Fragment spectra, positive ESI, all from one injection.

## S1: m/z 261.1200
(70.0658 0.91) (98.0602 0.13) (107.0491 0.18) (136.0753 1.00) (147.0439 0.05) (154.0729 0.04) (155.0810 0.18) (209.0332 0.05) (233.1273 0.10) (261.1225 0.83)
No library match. Ranked ion formulas (unconfirmed): C9H17N4O5+ (73% of fragment height). Fragments with one fitting formula: 107.0491 C7H7O+, 98.0602 C5H8NO+, 70.0658 C4H8N+. Often a marker: 70.0658 (proline immonium); isomers are possible. Elutes at 8.1 min.

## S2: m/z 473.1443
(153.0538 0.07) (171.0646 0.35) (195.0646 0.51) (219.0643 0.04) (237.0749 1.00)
Possibly a dimer of the ion at 237.0749. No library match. Ranked ion formulas (unconfirmed): C24H25O10+ (100% of fragment height). Top candidate: [M+H]+ of C24H24O10. Assuming C24H25O10+: main product ions: 237.0749 C12H13O5+, 195.0646 C10H11O4+, 171.0646 C8H11O4+, 153.0538 C8H9O3+. Elutes at 8.1 min.

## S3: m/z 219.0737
(72.0815 0.06)[C4H10N+ loss of C5H2NNaO3] (73.0849 0.04) (90.0555 0.04)[C3H8NO2+ loss of C6H4NNaO] (102.0270 0.04) (107.0493 0.20)[C7H7O+ loss of C2H5N2NaO2] (111.0079 0.13)[C5H3O3+ loss of C4H9N2Na] (121.0650 0.04)[C8H9O+ loss of CH3N2NaO2] (155.0900 0.06) (173.1008 0.02) (219.0740 1.00)[precursor]
Best ion formula, uncertain: C9H12N2NaO3+. Elutes at 8.1 min.
Possible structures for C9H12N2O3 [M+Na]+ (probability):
2-amino-N-hydroxy-3-(4-hydroxyphenyl)propanamide, NC(Cc1ccc(O)cc1)C(=O)NO: 0.07
2-hydrazinyl-3-(4-hydroxyphenyl)propanoic acid, NNC(Cc1ccc(O)cc1)C(=O)O: 0.04
not listed: 0.89

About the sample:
Source: Streptomyces coelicolor
MS platform: Diones UltiMate 3000
Preparation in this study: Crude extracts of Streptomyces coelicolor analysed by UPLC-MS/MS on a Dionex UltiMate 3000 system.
Dataset: Streptomyces data August 2019
